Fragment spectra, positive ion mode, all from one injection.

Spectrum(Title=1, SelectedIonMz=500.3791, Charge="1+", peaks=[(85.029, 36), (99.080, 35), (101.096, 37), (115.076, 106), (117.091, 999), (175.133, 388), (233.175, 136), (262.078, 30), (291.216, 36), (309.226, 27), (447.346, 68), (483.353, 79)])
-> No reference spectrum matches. No confident formula. Fragments with one fitting formula: 117.091 C6H13O2+, 115.076 C6H11O2+. Retention time: 460 s.

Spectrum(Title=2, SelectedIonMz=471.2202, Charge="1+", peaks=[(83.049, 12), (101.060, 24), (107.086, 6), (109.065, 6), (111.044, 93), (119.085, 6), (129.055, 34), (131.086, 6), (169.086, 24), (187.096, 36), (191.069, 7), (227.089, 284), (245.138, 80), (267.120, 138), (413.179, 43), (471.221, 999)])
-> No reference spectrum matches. No confident formula. Fragments with one fitting formula: 129.055 C6H9O3+, 111.044 C6H7O2+, 101.060 C5H9O2+. Retention time: 448 s.

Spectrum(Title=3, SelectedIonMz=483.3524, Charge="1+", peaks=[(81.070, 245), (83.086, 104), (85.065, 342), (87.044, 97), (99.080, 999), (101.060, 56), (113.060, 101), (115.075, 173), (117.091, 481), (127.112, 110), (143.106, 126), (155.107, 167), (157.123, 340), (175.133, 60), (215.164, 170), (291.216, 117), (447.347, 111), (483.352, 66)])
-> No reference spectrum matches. No confident formula. Fragments with one fitting formula: 157.123 C9H17O2+, 155.107 C9H15O2+, 143.106 C8H15O2+, 127.112 C8H15O+, 117.091 C6H13O2+, 115.075 C6H11O2+, 113.060 C6H9O2+, 101.060 C5H9O2+, 99.080 C6H11O+, 87.044 C4H7O2+, 85.065 C5H9O+, 83.086 C6H11+, 81.070 C6H9+. Retention time: 484 s.

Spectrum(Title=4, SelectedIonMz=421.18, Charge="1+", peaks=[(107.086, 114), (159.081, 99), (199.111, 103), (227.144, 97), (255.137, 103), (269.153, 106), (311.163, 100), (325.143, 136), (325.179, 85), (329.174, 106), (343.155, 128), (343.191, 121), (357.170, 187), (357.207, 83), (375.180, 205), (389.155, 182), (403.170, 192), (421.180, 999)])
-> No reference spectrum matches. No confident formula. Fragments with one fitting formula: 107.086 C8H11+. Retention time: 450 s.

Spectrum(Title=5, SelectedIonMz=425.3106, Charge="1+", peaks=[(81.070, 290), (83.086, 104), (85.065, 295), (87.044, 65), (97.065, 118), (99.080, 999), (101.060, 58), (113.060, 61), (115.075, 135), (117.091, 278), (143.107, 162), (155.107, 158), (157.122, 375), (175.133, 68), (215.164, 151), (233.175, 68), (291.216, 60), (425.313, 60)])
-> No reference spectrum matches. No confident formula. Fragments with one fitting formula: 157.122 C9H17O2+, 155.107 C9H15O2+, 143.107 C8H15O2+, 117.091 C6H13O2+, 115.075 C6H11O2+, 113.060 C6H9O2+, 101.060 C5H9O2+, 99.080 C6H11O+, 97.065 C6H9O+, 87.044 C4H7O2+, 85.065 C5H9O+, 83.086 C6H11+, 81.070 C6H9+. Retention time: 442 s.

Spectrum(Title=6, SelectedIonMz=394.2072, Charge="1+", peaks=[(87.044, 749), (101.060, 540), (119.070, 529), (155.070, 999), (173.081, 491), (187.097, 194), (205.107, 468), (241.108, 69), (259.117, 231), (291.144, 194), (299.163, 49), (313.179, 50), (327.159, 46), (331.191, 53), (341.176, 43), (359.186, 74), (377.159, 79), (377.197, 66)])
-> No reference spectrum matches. No confident formula. Fragments with one fitting formula: 155.070 C8H11O3+, 119.070 C5H11O3+, 101.060 C5H9O2+, 87.044 C4H7O2+. Retention time: 454 s.

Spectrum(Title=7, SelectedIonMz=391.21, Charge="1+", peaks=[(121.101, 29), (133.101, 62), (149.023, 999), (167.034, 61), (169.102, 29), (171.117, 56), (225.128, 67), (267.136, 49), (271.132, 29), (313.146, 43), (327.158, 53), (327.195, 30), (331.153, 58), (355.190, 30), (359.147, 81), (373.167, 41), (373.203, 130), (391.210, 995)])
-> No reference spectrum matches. No confident formula. Fragments with one fitting formula: 171.117 C13H15+, 133.101 C10H13+. Retention time: 477 s.

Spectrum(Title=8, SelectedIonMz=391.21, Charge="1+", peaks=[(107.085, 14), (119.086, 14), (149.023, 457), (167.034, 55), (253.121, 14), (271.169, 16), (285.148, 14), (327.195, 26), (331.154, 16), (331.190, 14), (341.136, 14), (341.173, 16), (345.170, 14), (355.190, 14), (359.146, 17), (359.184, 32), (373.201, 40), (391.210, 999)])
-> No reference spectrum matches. No confident formula. Retention time: 487 s.

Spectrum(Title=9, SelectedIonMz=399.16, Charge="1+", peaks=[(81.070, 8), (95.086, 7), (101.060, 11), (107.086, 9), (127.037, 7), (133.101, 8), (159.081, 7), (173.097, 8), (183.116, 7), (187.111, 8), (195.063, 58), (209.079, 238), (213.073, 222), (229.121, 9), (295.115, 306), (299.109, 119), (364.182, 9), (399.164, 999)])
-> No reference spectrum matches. No confident formula. Retention time: 452 s.

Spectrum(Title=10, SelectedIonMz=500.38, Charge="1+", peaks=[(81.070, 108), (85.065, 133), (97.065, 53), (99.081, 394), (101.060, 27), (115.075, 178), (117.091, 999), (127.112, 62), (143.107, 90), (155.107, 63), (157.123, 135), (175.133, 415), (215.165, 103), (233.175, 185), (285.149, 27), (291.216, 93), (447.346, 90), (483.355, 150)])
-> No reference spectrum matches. No confident formula. Fragments with one fitting formula: 157.123 C9H17O2+, 155.107 C9H15O2+, 143.107 C8H15O2+, 127.112 C8H15O+, 117.091 C6H13O2+, 115.075 C6H11O2+, 99.081 C6H11O+, 97.065 C6H9O+, 85.065 C5H9O+, 81.070 C6H9+. Retention time: 470 s.

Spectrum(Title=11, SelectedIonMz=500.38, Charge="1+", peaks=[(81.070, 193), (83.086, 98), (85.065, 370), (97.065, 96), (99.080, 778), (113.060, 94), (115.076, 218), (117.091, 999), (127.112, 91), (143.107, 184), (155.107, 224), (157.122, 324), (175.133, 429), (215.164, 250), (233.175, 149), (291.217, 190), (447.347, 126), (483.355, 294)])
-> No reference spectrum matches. No confident formula. Fragments with one fitting formula: 157.122 C9H17O2+, 155.107 C9H15O2+, 143.107 C8H15O2+, 127.112 C8H15O+, 117.091 C6H13O2+, 115.076 C6H11O2+, 113.060 C6H9O2+, 99.080 C6H11O+, 97.065 C6H9O+, 85.065 C5H9O+, 83.086 C6H11+, 81.070 C6H9+. Retention time: 472 s.

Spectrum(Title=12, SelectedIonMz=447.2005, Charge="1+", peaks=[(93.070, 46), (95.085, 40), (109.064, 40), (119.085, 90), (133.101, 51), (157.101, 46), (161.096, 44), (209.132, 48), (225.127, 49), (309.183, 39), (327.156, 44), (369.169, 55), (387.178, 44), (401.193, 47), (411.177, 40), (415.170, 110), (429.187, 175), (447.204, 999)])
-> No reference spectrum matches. No confident formula. Fragments with one fitting formula: 157.101 C12H13+, 133.101 C10H13+, 95.085 C7H11+, 93.070 C7H9+. Retention time: 450 s.

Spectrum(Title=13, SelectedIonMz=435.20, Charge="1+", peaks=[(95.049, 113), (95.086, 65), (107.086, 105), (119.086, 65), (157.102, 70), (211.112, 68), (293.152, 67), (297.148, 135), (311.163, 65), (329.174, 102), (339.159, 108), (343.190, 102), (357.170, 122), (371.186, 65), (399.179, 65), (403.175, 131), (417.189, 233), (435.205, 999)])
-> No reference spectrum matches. No confident formula. Fragments with one fitting formula: 157.102 C12H13+, 119.086 C9H11+, 107.086 C8H11+, 95.086 C7H11+, 95.049 C6H7O+. Retention time: 449 s.

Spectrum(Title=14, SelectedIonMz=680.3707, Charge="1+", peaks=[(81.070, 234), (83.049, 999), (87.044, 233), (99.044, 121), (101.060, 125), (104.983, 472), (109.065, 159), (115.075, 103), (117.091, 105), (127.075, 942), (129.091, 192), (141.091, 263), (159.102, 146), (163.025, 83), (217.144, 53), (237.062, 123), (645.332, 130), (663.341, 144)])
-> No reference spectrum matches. No confident formula. Fragments with one fitting formula: 159.102 C8H15O3+, 141.091 C8H13O2+, 129.091 C7H13O2+, 127.075 C7H11O2+, 115.075 C6H11O2+, 109.065 C7H9O+, 101.060 C5H9O2+, 99.044 C5H7O2+, 87.044 C4H7O2+, 83.049 C5H7O+, 81.070 C6H9+. Retention time: 474 s.

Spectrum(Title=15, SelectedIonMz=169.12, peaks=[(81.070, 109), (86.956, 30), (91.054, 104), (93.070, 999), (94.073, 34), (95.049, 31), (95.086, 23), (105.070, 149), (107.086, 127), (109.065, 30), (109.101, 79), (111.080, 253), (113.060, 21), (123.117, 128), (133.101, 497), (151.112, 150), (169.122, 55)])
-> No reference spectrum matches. No confident formula. Fragments with one fitting formula: 111.080 C7H11O+, 93.070 C7H9+. Retention time: 490 s.

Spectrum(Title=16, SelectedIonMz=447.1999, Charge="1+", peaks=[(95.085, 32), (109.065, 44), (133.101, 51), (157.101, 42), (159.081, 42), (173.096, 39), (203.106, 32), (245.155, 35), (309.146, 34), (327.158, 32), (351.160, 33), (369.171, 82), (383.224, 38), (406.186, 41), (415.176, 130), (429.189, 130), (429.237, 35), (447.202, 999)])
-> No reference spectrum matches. No confident formula. Fragments with one fitting formula: 157.101 C12H13+, 133.101 C10H13+, 109.065 C7H9O+, 95.085 C7H11+. Retention time: 464 s.

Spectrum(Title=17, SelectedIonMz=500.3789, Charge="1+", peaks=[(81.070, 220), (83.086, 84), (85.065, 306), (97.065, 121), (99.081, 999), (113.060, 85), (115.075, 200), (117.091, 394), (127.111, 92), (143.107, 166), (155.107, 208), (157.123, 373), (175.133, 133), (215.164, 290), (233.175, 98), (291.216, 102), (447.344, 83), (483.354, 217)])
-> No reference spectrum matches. No confident formula. Fragments with one fitting formula: 157.123 C9H17O2+, 155.107 C9H15O2+, 143.107 C8H15O2+, 117.091 C6H13O2+, 115.075 C6H11O2+, 113.060 C6H9O2+, 99.081 C6H11O+, 97.065 C6H9O+, 85.065 C5H9O+, 83.086 C6H11+, 81.070 C6H9+. Retention time: 484 s.

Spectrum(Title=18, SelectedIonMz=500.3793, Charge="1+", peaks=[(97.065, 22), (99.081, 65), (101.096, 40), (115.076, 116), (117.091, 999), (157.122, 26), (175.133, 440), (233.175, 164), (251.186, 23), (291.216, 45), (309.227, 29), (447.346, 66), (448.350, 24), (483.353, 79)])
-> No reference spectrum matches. No confident formula. Fragments with one fitting formula: 117.091 C6H13O2+, 115.076 C6H11O2+, 99.081 C6H11O+. Retention time: 466 s.

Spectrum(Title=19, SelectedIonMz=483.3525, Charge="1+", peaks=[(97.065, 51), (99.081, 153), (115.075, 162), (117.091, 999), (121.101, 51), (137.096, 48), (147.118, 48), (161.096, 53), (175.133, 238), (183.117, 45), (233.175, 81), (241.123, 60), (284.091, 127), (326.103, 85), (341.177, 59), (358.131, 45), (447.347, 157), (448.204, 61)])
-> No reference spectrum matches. No confident formula. Fragments with one fitting formula: 121.101 C9H13+, 117.091 C6H13O2+, 115.075 C6H11O2+, 99.081 C6H11O+, 97.065 C6H9O+. Retention time: 465 s.

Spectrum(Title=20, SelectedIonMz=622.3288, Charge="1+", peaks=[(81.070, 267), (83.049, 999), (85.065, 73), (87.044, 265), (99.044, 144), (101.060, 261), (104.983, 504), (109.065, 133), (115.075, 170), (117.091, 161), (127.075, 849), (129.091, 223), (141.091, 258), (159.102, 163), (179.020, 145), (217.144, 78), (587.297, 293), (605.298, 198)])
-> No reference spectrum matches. No confident formula. Fragments with one fitting formula: 159.102 C8H15O3+, 141.091 C8H13O2+, 129.091 C7H13O2+, 127.075 C7H11O2+, 117.091 C6H13O2+, 115.075 C6H11O2+, 109.065 C7H9O+, 101.060 C5H9O2+, 99.044 C5H7O2+, 87.044 C4H7O2+, 85.065 C5H9O+, 83.049 C5H7O+, 81.070 C6H9+. Retention time: 446 s.

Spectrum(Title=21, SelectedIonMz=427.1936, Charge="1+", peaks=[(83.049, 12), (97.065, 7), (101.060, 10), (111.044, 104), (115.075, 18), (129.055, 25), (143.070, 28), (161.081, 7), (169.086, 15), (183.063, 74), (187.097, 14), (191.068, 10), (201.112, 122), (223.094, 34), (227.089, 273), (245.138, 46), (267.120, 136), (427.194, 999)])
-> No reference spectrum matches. No confident formula. Fragments with one fitting formula: 143.070 C7H11O3+, 129.055 C6H9O3+, 115.075 C6H11O2+, 111.044 C6H7O2+. Retention time: 490 s.

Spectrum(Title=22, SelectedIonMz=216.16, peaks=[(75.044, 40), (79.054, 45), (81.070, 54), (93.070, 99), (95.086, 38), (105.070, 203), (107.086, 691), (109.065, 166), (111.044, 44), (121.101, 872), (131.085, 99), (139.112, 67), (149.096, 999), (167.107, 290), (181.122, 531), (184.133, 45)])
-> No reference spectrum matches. No confident formula. Fragments with one fitting formula: 139.112 C9H15O+, 81.070 C6H9+. Retention time: 469 s.

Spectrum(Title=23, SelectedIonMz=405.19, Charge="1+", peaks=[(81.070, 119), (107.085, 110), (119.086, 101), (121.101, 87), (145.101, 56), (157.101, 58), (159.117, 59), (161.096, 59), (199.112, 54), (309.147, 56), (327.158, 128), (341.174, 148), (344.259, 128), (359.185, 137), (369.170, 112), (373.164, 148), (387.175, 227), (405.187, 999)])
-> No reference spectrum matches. No confident formula. Fragments with one fitting formula: 159.117 C12H15+, 157.101 C12H13+, 145.101 C11H13+, 121.101 C9H13+, 119.086 C9H11+, 107.085 C8H11+, 81.070 C6H9+. Retention time: 459 s.

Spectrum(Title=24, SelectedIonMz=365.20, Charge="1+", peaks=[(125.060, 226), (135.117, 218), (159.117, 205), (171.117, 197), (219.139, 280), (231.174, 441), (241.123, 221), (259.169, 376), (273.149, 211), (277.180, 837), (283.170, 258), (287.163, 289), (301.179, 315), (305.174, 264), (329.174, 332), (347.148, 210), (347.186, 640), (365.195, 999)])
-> Likely calcium adduct ion: CaC16H36NO3Cl+. Retention time: 462 s.

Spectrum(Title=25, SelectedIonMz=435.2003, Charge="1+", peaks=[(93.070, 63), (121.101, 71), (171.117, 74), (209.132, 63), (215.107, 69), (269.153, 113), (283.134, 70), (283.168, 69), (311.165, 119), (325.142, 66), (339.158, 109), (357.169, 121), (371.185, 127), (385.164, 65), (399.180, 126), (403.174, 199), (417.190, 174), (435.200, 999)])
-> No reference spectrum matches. No confident formula. Fragments with one fitting formula: 171.117 C13H15+, 121.101 C9H13+, 93.070 C7H9+. Retention time: 457 s.

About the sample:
Source given for the study: environmental samples
MS platform: Q Exactive
Sample metadata: setting: coral reef; extract: PPL solid phase extraction; material: coral reef seawater dissolved organic matter
Project: Coral Reef DOM - HRAMP
Tags: Coral reef, DOM, Dissolved Organic Matter, Environmental Metabolomics
